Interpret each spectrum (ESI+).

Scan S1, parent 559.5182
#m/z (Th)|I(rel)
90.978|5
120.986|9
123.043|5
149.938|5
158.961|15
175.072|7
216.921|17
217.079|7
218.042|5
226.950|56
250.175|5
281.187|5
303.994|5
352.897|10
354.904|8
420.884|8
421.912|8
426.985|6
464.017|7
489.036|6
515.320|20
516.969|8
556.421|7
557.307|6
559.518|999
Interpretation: The ion is C34H68N2NaO2+. This ion alone may not settle the call. RT 10.4 min.

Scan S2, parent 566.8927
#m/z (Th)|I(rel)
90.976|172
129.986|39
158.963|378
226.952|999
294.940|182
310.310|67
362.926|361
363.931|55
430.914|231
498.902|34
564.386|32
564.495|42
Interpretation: Likely inorganic or metal-containing ion. (p = 0.80). RT 10.4 min.

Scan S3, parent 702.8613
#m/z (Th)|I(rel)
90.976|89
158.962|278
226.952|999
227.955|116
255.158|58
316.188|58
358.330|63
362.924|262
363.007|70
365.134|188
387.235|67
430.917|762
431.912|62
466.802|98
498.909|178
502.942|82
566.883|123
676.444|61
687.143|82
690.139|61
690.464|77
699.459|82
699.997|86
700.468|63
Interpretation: Reads as salt cluster ion (C10H6O16F6Na9+). (p = 0.91). RT 10.4 min.

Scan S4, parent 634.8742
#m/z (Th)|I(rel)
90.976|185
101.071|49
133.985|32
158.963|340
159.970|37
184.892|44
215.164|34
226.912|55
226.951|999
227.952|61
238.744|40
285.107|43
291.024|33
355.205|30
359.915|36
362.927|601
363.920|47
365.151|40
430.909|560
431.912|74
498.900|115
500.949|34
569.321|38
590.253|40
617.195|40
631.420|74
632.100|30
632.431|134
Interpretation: Likely inorganic or metal-containing ion. (p = 0.80). RT 10.6 min.

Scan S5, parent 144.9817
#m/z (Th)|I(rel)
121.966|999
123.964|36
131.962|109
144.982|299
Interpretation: Likely inorganic or metal-containing ion. (p = 0.80). RT 10.1 min.

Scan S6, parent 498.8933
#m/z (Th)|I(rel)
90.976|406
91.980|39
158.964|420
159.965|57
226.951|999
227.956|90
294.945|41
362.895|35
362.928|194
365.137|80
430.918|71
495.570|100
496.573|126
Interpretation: Likely inorganic or metal-containing ion. (p = 0.80). RT 10.1 min.

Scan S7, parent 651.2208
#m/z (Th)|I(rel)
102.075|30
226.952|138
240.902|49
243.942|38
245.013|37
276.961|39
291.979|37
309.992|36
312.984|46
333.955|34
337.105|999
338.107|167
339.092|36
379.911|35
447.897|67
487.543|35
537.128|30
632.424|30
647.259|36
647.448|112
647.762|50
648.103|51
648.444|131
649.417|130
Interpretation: Best ion formula, uncertain: C36H36NaO10+. (p = 0.59). RT 10.5 min.

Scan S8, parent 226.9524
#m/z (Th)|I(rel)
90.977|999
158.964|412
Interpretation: Reads as salt cluster ion (C3H3O6Na4+). A better scan would help confirm this. (p = 0.93). RT 10.1 min.

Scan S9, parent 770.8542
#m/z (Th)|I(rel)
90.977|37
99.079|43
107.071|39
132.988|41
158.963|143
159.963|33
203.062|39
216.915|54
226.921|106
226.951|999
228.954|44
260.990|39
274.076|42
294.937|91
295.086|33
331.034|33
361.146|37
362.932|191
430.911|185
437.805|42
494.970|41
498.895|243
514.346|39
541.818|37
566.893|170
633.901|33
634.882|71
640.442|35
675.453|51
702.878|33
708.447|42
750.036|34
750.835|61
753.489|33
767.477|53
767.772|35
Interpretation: Reads as salt cluster ion (C11H7O18F6Na10+). A better scan would help confirm this. (p = 0.52). RT 10.1 min.

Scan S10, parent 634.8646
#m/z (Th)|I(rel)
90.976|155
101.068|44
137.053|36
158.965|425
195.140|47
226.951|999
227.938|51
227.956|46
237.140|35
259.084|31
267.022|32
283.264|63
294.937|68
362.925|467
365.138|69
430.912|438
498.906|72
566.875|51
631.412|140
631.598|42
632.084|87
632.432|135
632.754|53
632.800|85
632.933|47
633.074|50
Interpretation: Likely inorganic or metal-containing ion. (p = 0.80). RT 10.3 min.

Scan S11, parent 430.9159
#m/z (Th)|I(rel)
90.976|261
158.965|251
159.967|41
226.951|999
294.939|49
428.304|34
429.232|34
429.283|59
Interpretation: Likely inorganic or metal-containing ion. (p = 0.80). RT 10.4 min.

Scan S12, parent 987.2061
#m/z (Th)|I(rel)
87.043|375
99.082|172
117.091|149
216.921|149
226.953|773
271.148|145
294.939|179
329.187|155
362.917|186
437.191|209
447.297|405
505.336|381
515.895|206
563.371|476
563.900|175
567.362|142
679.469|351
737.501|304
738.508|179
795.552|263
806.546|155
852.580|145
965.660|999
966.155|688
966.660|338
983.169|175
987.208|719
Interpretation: Low-mass fragments fit 117.091 C6H13O2+, 87.043 C4H7O2+. No confident formula. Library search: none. RT 10.0 min.

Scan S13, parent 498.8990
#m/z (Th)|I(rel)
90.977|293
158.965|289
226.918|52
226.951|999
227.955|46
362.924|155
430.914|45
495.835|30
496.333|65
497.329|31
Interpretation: Likely inorganic or metal-containing ion. (p = 0.80). RT 10.4 min.

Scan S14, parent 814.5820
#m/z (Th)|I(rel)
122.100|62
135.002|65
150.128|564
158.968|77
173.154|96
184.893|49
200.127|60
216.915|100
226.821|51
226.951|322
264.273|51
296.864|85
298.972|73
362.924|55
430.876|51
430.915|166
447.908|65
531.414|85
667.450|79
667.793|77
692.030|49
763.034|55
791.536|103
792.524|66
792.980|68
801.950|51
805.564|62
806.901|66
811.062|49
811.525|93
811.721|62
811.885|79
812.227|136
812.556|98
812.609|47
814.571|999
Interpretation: Low-mass fragments fit 173.154 C10H21O2+, 150.128 C10H16N+. No confident formula. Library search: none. RT 10.1 min.

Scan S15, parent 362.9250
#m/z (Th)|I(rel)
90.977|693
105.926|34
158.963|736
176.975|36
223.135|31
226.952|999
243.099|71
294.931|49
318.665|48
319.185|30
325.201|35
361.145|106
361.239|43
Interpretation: Likely inorganic or metal-containing ion. (p = 0.80). RT 10.1 min.

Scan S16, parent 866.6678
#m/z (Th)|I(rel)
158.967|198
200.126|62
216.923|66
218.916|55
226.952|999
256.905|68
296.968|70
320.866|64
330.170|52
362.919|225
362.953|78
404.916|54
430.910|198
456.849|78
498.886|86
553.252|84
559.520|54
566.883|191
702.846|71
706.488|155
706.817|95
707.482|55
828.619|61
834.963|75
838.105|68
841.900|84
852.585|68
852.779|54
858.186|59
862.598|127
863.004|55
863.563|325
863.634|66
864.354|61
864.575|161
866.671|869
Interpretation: Best ion formula, uncertain: C48H93NNaO10+. This ion alone may not settle the call. Some main peaks are unassigned, so the spectrum may be mixed. RT 10.6 min.

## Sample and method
Organism or sample type: Homo sapiens
Instrument: maXis
Material: feces
Study: Danone fermentation study
MassIVE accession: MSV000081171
